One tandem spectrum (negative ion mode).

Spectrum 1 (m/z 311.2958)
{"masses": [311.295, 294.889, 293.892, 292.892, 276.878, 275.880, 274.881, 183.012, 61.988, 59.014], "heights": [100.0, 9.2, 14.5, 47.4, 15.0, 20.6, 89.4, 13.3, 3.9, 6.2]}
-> Tentative composition C20H39O2-. The spectrum may be mixed. tR 486 s. Energy setting: 30.

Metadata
Species: Homo sapiens
Mass spectrometer: Thermo Q Exactive Orbitrap
Preparation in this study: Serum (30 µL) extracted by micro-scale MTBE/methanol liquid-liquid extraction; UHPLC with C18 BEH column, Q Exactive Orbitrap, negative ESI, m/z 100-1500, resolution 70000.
Sample metadata: clinical group: treatment-resistant depression; material: blood serum; treatment: placebo; chromatography: Reversed phase; ACQUITY UPLC BEH C18 (50 x 2.1 mm, 1.7 µm)
Data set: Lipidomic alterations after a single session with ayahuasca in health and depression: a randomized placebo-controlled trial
